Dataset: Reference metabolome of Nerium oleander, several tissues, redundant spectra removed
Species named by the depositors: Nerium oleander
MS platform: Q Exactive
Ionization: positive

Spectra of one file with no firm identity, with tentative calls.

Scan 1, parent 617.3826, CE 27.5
147.0436:100 <C9H7O2+>; 123.0438:90 <C7H7O2+>; 107.0492:75 <C7H7O+>; 119.0853:40 <C9H11+>; 119.0490:33 <C8H7O+>; 145.1007:28 <C11H13+>; 95.0857:28 <C7H11+>; 107.0855:27 <C8H11+>; 133.1008:26 <C10H13+>; 121.1010:23 <C9H13+>
Interpretation: Ion formula probably C39H53O6+. (p = 0.81)

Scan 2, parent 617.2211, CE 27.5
93.0700:100 <C7H9+>; 121.1009:69 <C9H13+>; 165.0177:49 <C8H5O4+>; 183.0280:35 <C8H7O5+>; 79.0546:27 <C6H7+>; 163.0384:27 <C9H7O3+>; 153.0177:24 <C7H5O4+>; 301.0691:23; 91.0544:19 <C7H7+>; 69.0340:16 <C4H5O+>
Interpretation: Ion formula probably C31H37O13+. (p = 0.80)

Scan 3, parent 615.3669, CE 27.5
147.0437:100 <C9H7O2+>; 123.0438:97 <C7H7O2+>; 107.0492:68 <C7H7O+>; 119.0491:31 <C8H7O+>; 119.0854:27 <C9H11+>; 145.1008:27 <C11H13+>; 107.0856:25 <C8H11+>; 105.0701:22 <C8H9+>; 133.1009:21 <C10H13+>; 95.0494:21 <C6H7O+>
Interpretation: Ion formula probably C39H51O6+. (p = 0.76)

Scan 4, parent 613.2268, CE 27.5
167.0697:100 <C9H11O3+>; 181.0488:31 <C9H9O4+>; 137.0594:30 <C8H9O2+>; 613.2260:25 <precursor>; 173.0592:22 <C11H9O2+>; 145.0644:15 <C10H9O+>; 417.1526:11 <C22H25O8+>; 387.1426:9 <C21H23O7+>; 117.0698:9 <C9H9+>; 123.0438:8 <C7H7O2+>
Interpretation: Ion formula probably C32H37O12+. Likely class: Furanoid lignans. (p = 0.82)

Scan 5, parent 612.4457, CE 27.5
67.0548:100 <C5H7+>; 81.0338:86 <C5H5O+>; 81.0702:79 <C6H9+>; 93.0701:67 <C7H9+>; 79.0546:65 <C6H7+>; 267.1580:61 <C15H23O4+>; 95.0857:57 <C7H11+>; 335.2568:56 <C21H35O3+>; 91.0544:52 <C7H7+>; 105.0699:47 <C8H9+>
Interpretation: C34H62NO8+; most likely C34H58O8 as [M+NH4]+. No structure assigned. (p = 0.81)

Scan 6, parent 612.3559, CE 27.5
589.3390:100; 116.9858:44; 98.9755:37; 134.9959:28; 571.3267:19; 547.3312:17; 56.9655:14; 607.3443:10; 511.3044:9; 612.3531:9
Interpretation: Unknown.

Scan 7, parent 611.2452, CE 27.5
611.2441:100 <precursor>; 189.0515:38 <C9H10NaO3+>; 217.0827:13 <C11H14NaO3+>; 203.0672:11 <C10H12NaO3+>; 413.1552:8 <C21H26NaO7+>; 414.1634:6 <C21H27NaO7+•>; 81.0703:5 <C6H9+>; 95.0854:5 <C7H11+>; 399.1407:4 <C20H24NaO7+>; 204.0752:4
Interpretation: C31H40NaO11+; most likely C31H40O11 as [M+Na]+. No structure assigned. Likely class: Dibenzylbutane lignans. (p = 0.89)

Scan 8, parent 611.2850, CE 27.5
611.2838:100 <precursor>; 551.2634:37 <C33H35N4O4+ loss of C2H4O2>; 433.1969:10; 465.2278:7 <C29H29N4O2+>; 521.2542:7 <C32H33N4O3+ loss of C3H6O3>; 464.2189:7; 407.2226:6; 449.1917:3; 450.2041:3; 437.2357:3
Interpretation: C35H39N4O6+; most likely C35H38N4O6 as [M+H]+. No structure assigned. Likely class: Tetrapyrroles and derivatives. (p = 0.75)

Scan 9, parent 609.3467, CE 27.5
81.0703:100 <C6H9+>; 95.0857:72 <C7H11+>; 307.2621:65 <C20H35O2+>; 111.0805:59 <C7H11O+>; 325.2726:48 <C20H37O3+>; 69.0704:43 <C5H9+>; 289.2513:42 <C20H33O+>; 93.0701:39 <C7H9+>; 109.1012:38 <C8H13+>; 107.0855:38 <C8H11+>
Interpretation: C29H53O13+; most likely C29H52O13 as [M+H]+. No structure assigned. (p = 0.79)

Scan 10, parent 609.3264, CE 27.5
81.0338:100 <C5H5O+>; 609.3259:75 <precursor>; 67.0548:65 <C5H7+>; 93.0701:56 <C7H9+>; 79.0546:55 <C6H7+>; 91.0545:53 <C7H7+>; 81.0702:47 <C6H9+>; 107.0855:40 <C8H11+>; 55.0550:34 <C4H7+>; 95.0494:30 <C6H7O+>
Interpretation: Ion formula probably C32H49O11+. (p = 0.81)

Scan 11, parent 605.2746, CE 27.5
605.2742:100 <precursor>; 487.2465:24; 545.2526:17 <C34H33N4O3+ loss of C2H4O2>; 177.1268:13 <C12H17O+>; 429.2094:8 <C31H27NO+•>; 444.2294:7; 415.1909:5; 121.0651:5 <C8H9O+>; 443.2243:5 <C32H29NO+•>; 430.2134:3
Interpretation: Ion formula probably C36H37N4O5+. (p = 0.63)

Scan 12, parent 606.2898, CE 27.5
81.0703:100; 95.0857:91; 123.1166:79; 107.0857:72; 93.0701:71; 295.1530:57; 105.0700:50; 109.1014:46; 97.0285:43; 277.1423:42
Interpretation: Tentative formulas, best first: C31H44NO11+ (96% of fragment height). The first would be C31H40O11 as [M+NH4]+. If C31H44NO11+: main product ions: 295.1530 C16H23O5+, 277.1423 C16H21O4+, 123.1166 C9H15+, 109.1014 C8H13+, 107.0857 C8H11+, 105.0700 C8H9+, 97.0285 C5H5O2+, 95.0857 C7H11+, 93.0701 C7H9+, 81.0703 C6H9+.

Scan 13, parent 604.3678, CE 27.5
214.1795:100 <C12H24NO2+>; 116.1069:44 <C6H14NO+>; 344.2419:32 <C18H34NO5+>; 442.3152:24 <C24H44NO6+>; 86.0604:11 <C4H8NO+>; 196.1690:11 <C12H22NO+>; 71.0860:10 <C5H11+>; 81.0703:9 <C6H9+>; 98.0964:7 <C6H12N+>; 96.0808:6 <C6H10N+>
Interpretation: Ion formula probably C30H54NO11+. (p = 0.56)

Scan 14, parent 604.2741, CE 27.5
359.1477:100 <C20H23O6+>; 327.1218:36 <C19H19O5+>; 153.0543:24 <C8H9O3+>; 253.0850:19 <C16H13O3+>; 313.1053:16; 125.0594:16 <C7H9O2+>; 137.0595:16 <C8H9O2+>; 111.0441:15 <C6H7O2+>; 110.0364:11 <C6H6O2+•>; 65.0392:10 <C5H5+>
Interpretation: Tentatively COc1cc(C(O)C(CO)Oc2c(OC)cc(C3Oc4c(OC)cc(CCCO)cc4C3CO)cc2OC)ccc1O or a related isomer (C31H38O11, [M+NH4]+). (p = 0.51).
Ranked candidates for C31H38O11 [M+NH4]+: 0.15 COc1cc(C(O)C(CO)Oc2c(OC)cc(C3Oc4c(OC)cc(CCCO)cc4C3CO)cc2OC)ccc1O; 0.04 COc1ccc(C(O)C(CO)Oc2c(OC)cc(C3Oc4c(OC)cc(CCCO)cc4C3CO)cc2OC)cc1O; 0.81 other

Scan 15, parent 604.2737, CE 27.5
359.1474:100 <C20H23O6+>; 327.1213:28 <C19H19O5+>; 153.0542:24 <C8H9O3+>; 253.0849:23 <C16H13O3+>; 125.0594:17 <C7H9O2+>; 313.1059:16 <C18H17O5+>; 111.0441:14 <C6H7O2+>; 240.0777:10 <C15H12O3+•>; 283.0945:10; 110.0363:9
Interpretation: Tentatively COc1cc(C(O)C(CO)Oc2c(OC)cc(C3Oc4c(OC)cc(CCCO)cc4C3CO)cc2OC)ccc1O or a related isomer (C31H38O11, [M+NH4]+). (p = 0.51).
Ranked candidates for C31H38O11 [M+NH4]+: 0.15 COc1cc(C(O)C(CO)Oc2c(OC)cc(C3Oc4c(OC)cc(CCCO)cc4C3CO)cc2OC)ccc1O; 0.04 COc1ccc(C(O)C(CO)Oc2c(OC)cc(C3Oc4c(OC)cc(CCCO)cc4C3CO)cc2OC)cc1O; 0.81 other

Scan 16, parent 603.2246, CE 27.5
603.2231:100 <precursor>; 559.2344:33 <C24H40NaO13+ loss of CO2>; 517.2229:18; 407.1146:14 <C14H24NaO12+>; 355.1713:10 <C16H28NaO7+>; 365.1032:8; 287.0738:5 <C10H16NaO8+>; 383.1642:5; 161.0591:4 <C10H9O2+>; 347.0940:3 <C12H20NaO10+>
Interpretation: C25H40NaO15+; most likely C25H40O15 as [M+Na]+. No structure assigned. (p = 0.70)

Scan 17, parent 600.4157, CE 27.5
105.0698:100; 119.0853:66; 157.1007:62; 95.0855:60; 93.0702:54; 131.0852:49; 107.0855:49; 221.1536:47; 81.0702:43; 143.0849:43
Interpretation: By mass alone: 157.1007 C12H13+, 143.0849 C11H11+, 131.0852 C10H11+, 119.0853 C9H11+, 107.0855 C8H11+, 105.0698 C8H9+, 95.0855 C7H11+, 93.0702 C7H9+, 81.0702 C6H9+.

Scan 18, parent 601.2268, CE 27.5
165.0177:100 <C8H5O4+>; 153.0178:68 <C7H5O4+>; 183.0283:66 <C8H7O5+>; 81.0703:65 <C6H9+>; 163.0384:50 <C9H7O3+>; 289.0694:43 <C15H13O6+>; 301.0699:39 <C16H13O6+>; 95.0857:34 <C7H11+>; 93.0701:30 <C7H9+>; 107.0857:28 <C8H11+>
Interpretation: C31H37O12+; most likely C31H36O12 as [M+H]+. No structure assigned. Likely class: Flavonoids. (p = 0.84)

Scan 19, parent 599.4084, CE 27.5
599.4077:100 <precursor>; 221.1528:84 <C14H21O2+>; 165.0906:73 <C10H13O2+>; 105.0700:49 <C8H9+>; 147.0800:43 <C10H11O+>; 119.0854:43 <C9H11+>; 93.0701:39 <C7H9+>; 157.1008:32 <C12H13+>; 145.1007:28 <C11H13+>; 91.0544:27 <C7H7+>
Interpretation: Ion formula probably C40H55O4+. (p = 0.81)

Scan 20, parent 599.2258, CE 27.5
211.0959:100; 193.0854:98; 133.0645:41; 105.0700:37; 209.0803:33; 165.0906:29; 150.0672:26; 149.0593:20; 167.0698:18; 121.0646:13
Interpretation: Tentative formulas, best first: C35H35O9+ (97% of fragment height). The first would be C35H34O9 as [M+H]+. If C35H35O9+: assigned ions: 211.0959 C11H15O4+, 209.0803 C11H13O4+, 193.0854 C11H13O3+, 167.0698 C9H11O3+, 165.0906 C10H13O2+, 149.0593 C9H9O2+, 133.0645 C9H9O+, 121.0646 C8H9O+, 105.0700 C8H9+.

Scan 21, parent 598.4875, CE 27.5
89.0600:100; 57.0706:66 <C4H9+>; 133.0857:36; 71.0859:33 <C5H11+>; 581.4615:20 <C31H65O9+ loss of NH3>; 73.0654:11 <C4H9O+>; 85.1014:11 <C6H13+>; 92.0933:9; 69.0705:8 <C5H9+>; 177.1117:8
Interpretation: Tentatively CCCCCCCCCCCCCCCOCCOCCOCCOCCOCCOCCOCCOCCO or a related isomer (C31H64O9, [M+NH4]+). Likely class: Organooxygen compounds. (p = 0.62).
Ranked candidates for C31H64O9 [M+NH4]+: 0.62 CCCCCCCCCCCCCCCOCCOCCOCCOCCOCCOCCOCCOCCO; 0.38 other

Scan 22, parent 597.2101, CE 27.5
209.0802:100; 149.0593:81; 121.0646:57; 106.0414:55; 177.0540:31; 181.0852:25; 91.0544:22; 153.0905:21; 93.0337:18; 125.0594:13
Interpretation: Tentative formulas, best first: C35H33O9+ (97% of fragment height). The first would be C35H32O9 as [M+H]+. If C35H33O9+: main product ions: 209.0802 C11H13O4+, 181.0852 C10H13O3+, 177.0540 C10H9O3+, 153.0905 C9H13O2+, 149.0593 C9H9O2+, 125.0594 C7H9O2+, 121.0646 C8H9O+, 93.0337 C6H5O+, 91.0544 C7H7+.

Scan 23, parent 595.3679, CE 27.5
81.0703:100 <C6H9+>; 95.0857:90 <C7H11+>; 109.1013:63 <C8H13+>; 69.0704:62 <C5H9+>; 85.0288:45 <C4H5O2+>; 123.1168:40 <C9H15+>; 93.0701:39 <C7H9+>; 107.0857:38 <C8H11+>; 83.0859:37 <C6H11+>; 293.2826:34 <C20H37O+>
Interpretation: C29H55O12+; most likely C29H54O12 as [M+H]+. No structure assigned. (p = 0.81)

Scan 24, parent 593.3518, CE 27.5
95.0857:100 <C7H11+>; 81.0703:76 <C6H9+>; 69.0704:53 <C5H9+>; 291.2671:46 <C20H35O+>; 309.2776:43 <C20H37O2+>; 107.0855:39 <C8H11+>; 93.0701:39 <C7H9+>; 109.1012:37 <C8H13+>; 123.1165:32 <C9H15+>; 83.0859:30 <C6H11+>
Interpretation: C29H53O12+; most likely C29H52O12 as [M+H]+. No structure assigned. (p = 0.77)

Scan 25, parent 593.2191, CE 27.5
593.2183:100 <precursor>; 234.0853:17 <C11H15NaO4+•>; 203.0520:11 <C6H12NaO6+>; 383.1445:4; 185.0415:4 <C6H10NaO5+>; 193.0852:4 <C11H13O3+>; 219.0620:3 <C10H12NaO4+>; 105.0700:2 <C8H9+>; 113.0209:2 <C3H6NaO3+>; 235.0941:2 <C11H16NaO4+>
Interpretation: Tentatively Rourinoside, COc1cc(C(OC2OC(CO)C(O)C(O)C2O)C(CO)Oc2c(OC)cc(CCCO)cc2OC)ccc1O or a related isomer (C27H38O13, [M+Na]+). Likely class: Lignan glycosides. (p = 0.52).
Ranked candidates for C27H38O13 [M+Na]+: 0.52 Rourinoside, COc1cc(C(OC2OC(CO)C(O)C(O)C2O)C(CO)Oc2c(OC)cc(CCCO)cc2OC)ccc1O; 0.48 other

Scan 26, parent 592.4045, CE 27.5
140.1066:100 <C8H14NO+>; 412.3408:63 <C24H46NO4+>; 122.0963:45 <C8H12N+>; 128.1067:33 <C7H14NO+>; 123.0803:28 <C8H11O+>; 93.0701:27 <C7H9+>; 95.0857:24 <C7H11+>; 94.0653:21 <C6H8N+>; 111.0805:16 <C7H11O+>; 67.0549:14 <C5H7+>
Interpretation: Likely the lipid HexCer 24:1;O4 (C30H57NO10, [M+H]+). (p = 0.75)

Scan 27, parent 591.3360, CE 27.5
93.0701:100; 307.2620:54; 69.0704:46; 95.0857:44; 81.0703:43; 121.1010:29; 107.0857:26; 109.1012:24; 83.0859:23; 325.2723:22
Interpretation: By mass alone: 121.1010 C9H13+, 109.1012 C8H13+, 107.0857 C8H11+, 95.0857 C7H11+, 93.0701 C7H9+, 83.0859 C6H11+, 81.0703 C6H9+.

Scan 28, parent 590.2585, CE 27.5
93.0701:100 <C7H9+>; 121.1010:77 <C9H13+>; 91.0544:20 <C7H7+>; 79.0546:18 <C6H7+>; 119.0854:15 <C9H11+>; 167.1060:15 <C10H15O2+>; 107.0857:12 <C8H11+>; 149.0957:12 <C10H13O+>; 311.1471:11; 69.0341:11 <C4H5O+>
Interpretation: Ion formula probably C30H40NO11+. (p = 0.58)

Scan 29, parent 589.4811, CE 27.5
91.0546:100 <C7H7+>; 57.0705:83 <C4H9+>; 95.0857:82 <C7H11+>; 313.2727:81 <C19H37O3+>; 105.0701:80 <C8H9+>; 259.2051:77 <C18H27O+>; 67.0548:66 <C5H7+>; 93.0700:61 <C7H9+>; 119.0855:37 <C9H11+>; 79.0547:34 <C6H7+>
Interpretation: C37H65O5+; most likely C37H64O5 as [M+H]+. No structure assigned. Likely class: Glycerolipids. (p = 0.86)

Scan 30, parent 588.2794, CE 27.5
167.0698:100 <C9H11O3+>; 219.1009:16 <C13H15O3+>; 189.0905:8 <C12H13O2+>; 211.0961:5 <C11H15O4+>; 174.0668:4
Interpretation: Ion formula probably C31H42NO10+. (p = 0.70)
